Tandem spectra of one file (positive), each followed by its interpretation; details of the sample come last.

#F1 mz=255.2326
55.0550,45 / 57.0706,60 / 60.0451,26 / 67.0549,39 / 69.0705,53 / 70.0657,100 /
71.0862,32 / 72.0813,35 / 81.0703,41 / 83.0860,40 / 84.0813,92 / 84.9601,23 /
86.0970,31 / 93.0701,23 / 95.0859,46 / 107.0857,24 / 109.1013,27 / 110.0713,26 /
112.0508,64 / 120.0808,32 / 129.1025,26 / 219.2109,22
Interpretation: Neutral losses: 2 H2O to 219.2109. Small ions: 109.1013 C8H13+, 95.0859 C7H11+, 83.0860 C6H11+, 81.0703 C6H9+, 71.0862 C5H11+, 69.0705 C5H9+, 67.0549 C5H7+, 57.0706 C4H9+, 55.0550 C4H7+. No formula scored well. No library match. Eluted at 1.3 min.

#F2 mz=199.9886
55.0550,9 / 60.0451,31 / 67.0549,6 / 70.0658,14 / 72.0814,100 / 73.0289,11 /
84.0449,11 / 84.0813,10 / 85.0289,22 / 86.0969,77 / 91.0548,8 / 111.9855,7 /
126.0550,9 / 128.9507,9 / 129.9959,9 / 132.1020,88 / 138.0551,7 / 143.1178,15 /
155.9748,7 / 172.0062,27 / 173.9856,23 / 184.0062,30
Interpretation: Likely iron adduct ion: FeC5H8N2O3+. A better scan would help confirm this. Confidence 0.94. Eluted at 1.3 min.

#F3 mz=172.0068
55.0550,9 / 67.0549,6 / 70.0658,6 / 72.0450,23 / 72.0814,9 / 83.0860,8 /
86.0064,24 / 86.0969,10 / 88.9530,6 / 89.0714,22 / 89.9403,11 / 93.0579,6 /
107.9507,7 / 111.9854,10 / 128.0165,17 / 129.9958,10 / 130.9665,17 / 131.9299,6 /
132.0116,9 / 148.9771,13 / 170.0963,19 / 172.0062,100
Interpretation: Tentative composition C6H6NO3S+. The call may need more than this one scan. Eluted at 1.4 min.

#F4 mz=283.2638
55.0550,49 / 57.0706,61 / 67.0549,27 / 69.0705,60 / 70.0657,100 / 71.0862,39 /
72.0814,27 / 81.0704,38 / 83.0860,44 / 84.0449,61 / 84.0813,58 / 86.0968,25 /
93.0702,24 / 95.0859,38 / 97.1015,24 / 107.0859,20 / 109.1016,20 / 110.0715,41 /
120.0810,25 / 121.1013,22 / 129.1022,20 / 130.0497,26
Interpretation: Small ions: 109.1016 C8H13+, 97.1015 C7H13+, 95.0859 C7H11+, 83.0860 C6H11+, 81.0704 C6H9+, 72.0814 C4H10N+, 71.0862 C5H11+, 70.0657 C4H8N+, 69.0705 C5H9+, 67.0549 C5H7+, 57.0706 C4H9+, 55.0550 C4H7+. No formula scored well. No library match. Eluted at 1.4 min.

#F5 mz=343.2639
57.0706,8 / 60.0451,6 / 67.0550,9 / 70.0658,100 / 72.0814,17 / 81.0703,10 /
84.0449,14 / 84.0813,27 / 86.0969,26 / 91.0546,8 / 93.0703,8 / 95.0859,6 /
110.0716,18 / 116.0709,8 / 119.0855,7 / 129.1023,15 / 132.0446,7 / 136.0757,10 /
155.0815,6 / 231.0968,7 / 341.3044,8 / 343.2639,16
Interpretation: Small ions: 119.0855 C9H11+, 116.0709 C5H10NO2+, 95.0859 C7H11+, 93.0703 C7H9+, 91.0546 C7H7+, 86.0969 C5H12N+, 84.0813 C5H10N+, 84.0449 C4H6NO+, 81.0703 C6H9+, 72.0814 C4H10N+, 70.0658 C4H8N+, 67.0550 C5H7+, 60.0451 C2H6NO+, 57.0706 C4H9+. No formula scored well. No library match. Eluted at 1.4 min.

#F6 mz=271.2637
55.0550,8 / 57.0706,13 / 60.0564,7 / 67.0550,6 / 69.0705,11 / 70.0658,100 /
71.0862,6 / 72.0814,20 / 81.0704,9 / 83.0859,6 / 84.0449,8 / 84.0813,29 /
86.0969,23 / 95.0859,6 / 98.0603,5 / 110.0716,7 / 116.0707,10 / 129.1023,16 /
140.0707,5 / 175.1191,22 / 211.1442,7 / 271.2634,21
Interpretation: Small ions: 83.0859 C6H11+, 71.0862 C5H11+, 70.0658 C4H8N+, 69.0705 C5H9+, 67.0550 C5H7+, 57.0706 C4H9+, 55.0550 C4H7+. No formula scored well. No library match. Eluted at 1.4 min.

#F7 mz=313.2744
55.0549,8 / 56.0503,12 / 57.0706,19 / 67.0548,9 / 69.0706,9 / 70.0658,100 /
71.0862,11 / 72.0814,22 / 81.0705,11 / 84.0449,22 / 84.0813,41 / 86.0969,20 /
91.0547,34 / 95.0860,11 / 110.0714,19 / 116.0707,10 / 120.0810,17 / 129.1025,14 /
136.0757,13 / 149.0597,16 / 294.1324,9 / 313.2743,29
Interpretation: Small ions: 110.0714 C5H8N3+, 95.0860 C7H11+, 91.0547 C7H7+, 86.0969 C5H12N+, 84.0813 C5H10N+, 84.0449 C4H6NO+, 81.0705 C6H9+, 72.0814 C4H10N+, 71.0862 C5H11+, 70.0658 C4H8N+, 69.0706 C5H9+, 67.0548 C5H7+, 57.0706 C4H9+, 56.0503 C3H6N+, 55.0549 C4H7+. No formula scored well. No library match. Eluted at 1.4 min.

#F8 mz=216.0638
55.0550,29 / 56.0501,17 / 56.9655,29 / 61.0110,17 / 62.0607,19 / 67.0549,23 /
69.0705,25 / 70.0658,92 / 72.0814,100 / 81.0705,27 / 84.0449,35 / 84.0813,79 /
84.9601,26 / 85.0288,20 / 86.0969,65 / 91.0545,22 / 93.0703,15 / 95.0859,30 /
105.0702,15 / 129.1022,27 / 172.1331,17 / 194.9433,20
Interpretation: Tentatively glycerol-3-phosphoethanolamine, NCCOP(=O)(O)OCC(O)CO (C5H14NO6P, [M+H]+). The call may need more than this one scan. Confidence 0.50. Eluted at 1.4 min.
Candidates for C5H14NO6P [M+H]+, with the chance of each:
  glycerol-3-phosphoethanolamine, NCCOP(=O)(O)OCC(O)CO, p=50%
  none of these, p=50%
Assigned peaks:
  55.0550: C4H7+
  56.0501: C3H6N+
  62.0607: C2H8NO+
  67.0549: C5H7+
  69.0705: C5H9+
  70.0658: C4H8N+
  72.0814: C4H10N+
  84.0449: C4H6NO+
  84.0813: C5H10N+
  85.0288: C4H5O2+
  86.0969: C5H12N+

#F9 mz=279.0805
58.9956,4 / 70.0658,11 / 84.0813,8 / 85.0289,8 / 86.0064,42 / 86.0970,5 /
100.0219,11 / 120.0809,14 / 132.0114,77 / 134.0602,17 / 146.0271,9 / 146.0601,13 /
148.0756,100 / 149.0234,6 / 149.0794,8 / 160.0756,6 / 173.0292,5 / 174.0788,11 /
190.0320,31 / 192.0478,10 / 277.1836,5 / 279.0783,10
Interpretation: [M+H]+ of C13H14N2O3S, probably O=C(O)C1CSC(Cc2c[nH]c3ccc(O)cc23)N1. Class: Carboxylic acids and derivatives. Confidence 0.71. Eluted at 1.4 min.
Candidates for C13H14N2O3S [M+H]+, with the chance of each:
  O=C(O)C1CSC(Cc2c[nH]c3ccc(O)cc23)N1, p=71%
  none of these, p=29%
Assigned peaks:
  70.0658: C4H8N+
  84.0813: C5H10N+
  85.0289: C4H5O2+
  86.0064: C3H4NS+
  100.0219: C4H6NS+
  120.0809: C8H10N+
  132.0114: C4H6NO2S+ (*C1NC(C(=O)O)CS1)
  134.0602: C8H8NO+ (*c1c[nH]c2ccc(O)cc12)
  146.0271: C5H8NO2S+ (*CC1NC(C(=O)O)CS1)
  146.0601: C9H8NO+ (*Cc1c[nH]c2ccc(O)cc12)
  148.0756: C9H10NO+ (*Cc1c[nH]c2ccc(O)cc12)
  149.0234: C8H5O3+
  160.0756: C10H10NO+
  174.0788: C10H10N2O+•
  190.0320: C10H8NOS+ loss of C3H7NO2
  192.0478: C10H10NOS+ loss of C3H5NO2
  279.0783: precursor

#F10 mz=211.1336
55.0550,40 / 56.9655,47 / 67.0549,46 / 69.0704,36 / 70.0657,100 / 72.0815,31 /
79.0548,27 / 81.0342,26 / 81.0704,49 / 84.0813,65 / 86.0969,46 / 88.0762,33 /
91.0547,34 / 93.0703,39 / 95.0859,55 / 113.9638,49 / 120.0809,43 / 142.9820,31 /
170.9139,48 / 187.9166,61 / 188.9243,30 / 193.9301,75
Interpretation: Small ions: 95.0859 C7H11+, 93.0703 C7H9+, 91.0547 C7H7+, 88.0762 C4H10NO+, 86.0969 C5H12N+, 81.0704 C6H9+, 81.0342 C5H5O+, 79.0548 C6H7+, 72.0815 C4H10N+, 69.0704 C5H9+, 67.0549 C5H7+, 55.0550 C4H7+. No formula scored well. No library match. Eluted at 1.4 min.

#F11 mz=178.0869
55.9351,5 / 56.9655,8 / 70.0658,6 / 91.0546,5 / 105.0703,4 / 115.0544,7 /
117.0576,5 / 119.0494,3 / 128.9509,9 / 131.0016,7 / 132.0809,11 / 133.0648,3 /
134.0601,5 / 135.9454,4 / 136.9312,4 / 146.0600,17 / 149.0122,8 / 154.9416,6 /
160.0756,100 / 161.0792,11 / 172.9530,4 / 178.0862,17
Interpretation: [M+H]+ of C10H11NO2, probably 5-Hydroxytryptophol, OCCc1c[nH]c2ccc(O)cc12. Class: Indoles and derivatives. Confidence 0.82. Eluted at 1.4 min.
Candidates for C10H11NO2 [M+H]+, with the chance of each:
  5-Hydroxytryptophol, OCCc1c[nH]c2ccc(O)cc12, p=82%
  none of these, p=18%
Assigned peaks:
  70.0658: C4H8N+
  91.0546: C7H7+ loss of C3H5NO2
  115.0544: C9H7+ loss of CH5NO2
  132.0809: C9H10N+ loss of CH2O2
  134.0601: C8H8NO+ loss of C2H4O
  146.0600: C9H8NO+ loss of CH4O
  160.0756: C10H10NO+ loss of H2O
  178.0862: precursor

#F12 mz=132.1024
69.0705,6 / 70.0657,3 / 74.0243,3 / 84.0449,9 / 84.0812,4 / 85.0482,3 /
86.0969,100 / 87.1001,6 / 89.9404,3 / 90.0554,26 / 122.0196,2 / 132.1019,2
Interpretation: [M+H]+ of C6H13NO2; a weak lead is Leucine, CC(C)CC(N)C(=O)O or something close to it. Class: Carboxylic acids and derivatives. Confidence 0.65. Eluted at 1.4 min.
Candidates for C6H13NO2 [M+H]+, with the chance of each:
  Leucine, CC(C)CC(N)C(=O)O, p=65%
  Isoleucine, CCC(C)C(N)C(=O)O, p=5%
  none of these, p=30%
Assigned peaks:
  69.0705: C5H9+ loss of CH5NO2
  84.0449: C4H6NO+ loss of C2H8O
  84.0812: C5H10N+ loss of CH4O2
  86.0969: C5H12N+ loss of CH2O2
  90.0554: C3H8NO2+ loss of C3H6
  132.1019: precursor

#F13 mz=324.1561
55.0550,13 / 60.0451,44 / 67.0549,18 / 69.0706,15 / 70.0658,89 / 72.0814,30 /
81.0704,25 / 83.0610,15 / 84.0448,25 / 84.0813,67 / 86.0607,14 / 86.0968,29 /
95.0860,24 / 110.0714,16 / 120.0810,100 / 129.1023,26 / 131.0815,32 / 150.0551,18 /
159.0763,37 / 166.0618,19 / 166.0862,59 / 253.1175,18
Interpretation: Likely formula C15H21N3O5 ([M+H]+, ion C15H22N3O5+). Class: Polypeptides. Confidence 1.00. Eluted at 1.4 min.
Candidates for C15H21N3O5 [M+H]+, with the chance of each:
  Ala-Ser-Phe, CC(N)C(=O)NC(CO)C(=O)NC(Cc1ccccc1)C(=O)O, p=29%
  Ser-Ala-Phe, CC(NC(=O)C(N)CO)C(=O)NC(Cc1ccccc1)C(=O)O, p=8%
  none of these, p=63%
Assigned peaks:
  55.0550: C4H7+
  60.0451: C2H6NO+
  67.0549: C5H7+
  69.0706: C5H9+
  70.0658: C4H8N+
  72.0814: C4H10N+
  81.0704: C6H9+
  83.0610: C4H7N2+
  84.0448: C4H6NO+
  84.0813: C5H10N+
  86.0607: C4H8NO+
  86.0968: C5H12N+
  95.0860: C7H11+
  110.0714: C5H8N3+
  120.0810: C8H10N+
  129.1023: C6H13N2O+
  131.0815: C5H11N2O2+
  150.0551: C8H8NO2+
  159.0763: C6H11N2O3+
  166.0618: C7H8N3O2+
  166.0862: C9H12NO2+
  253.1175: C12H17N2O4+ loss of C3H5NO

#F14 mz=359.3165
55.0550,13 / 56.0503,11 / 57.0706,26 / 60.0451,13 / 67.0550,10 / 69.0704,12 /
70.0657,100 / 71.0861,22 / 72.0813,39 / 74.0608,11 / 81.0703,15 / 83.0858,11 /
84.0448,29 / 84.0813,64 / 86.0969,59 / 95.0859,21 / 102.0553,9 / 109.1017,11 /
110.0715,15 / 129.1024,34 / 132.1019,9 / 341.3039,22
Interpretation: Small ions: 109.1017 C8H13+, 102.0553 C4H8NO2+, 95.0859 C7H11+, 86.0969 C5H12N+, 84.0813 C5H10N+, 84.0448 C4H6NO+, 83.0858 C6H11+, 81.0703 C6H9+, 74.0608 C3H8NO+, 72.0813 C4H10N+, 71.0861 C5H11+, 70.0657 C4H8N+, 69.0704 C5H9+, 67.0550 C5H7+, 60.0451 C2H6NO+, 57.0706 C4H9+, 56.0503 C3H6N+, 55.0550 C4H7+. No formula scored well. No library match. Eluted at 1.4 min.

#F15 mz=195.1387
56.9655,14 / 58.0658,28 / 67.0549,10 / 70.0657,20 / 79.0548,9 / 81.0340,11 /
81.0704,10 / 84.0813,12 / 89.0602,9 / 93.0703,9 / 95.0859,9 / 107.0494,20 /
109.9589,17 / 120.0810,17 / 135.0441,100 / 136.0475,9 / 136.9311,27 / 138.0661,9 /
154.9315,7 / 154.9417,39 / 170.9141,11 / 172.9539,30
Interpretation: Small ions: 120.0810 C8H10N+, 95.0859 C7H11+, 93.0703 C7H9+, 89.0602 C4H9O2+, 81.0704 C6H9+, 81.0340 C5H5O+, 79.0548 C6H7+, 67.0549 C5H7+, 58.0658 C3H8N+. No formula scored well. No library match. Eluted at 1.4 min.

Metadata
Organism: Mus musculus
Acquired on: Q Exactive Plus
Sample metadata: intestine segment position: A; time: 10 days of treatment; health: acute Chagas disease (T. cruzi infected); treatment: benznidazole; material: large intestine tissue
Project: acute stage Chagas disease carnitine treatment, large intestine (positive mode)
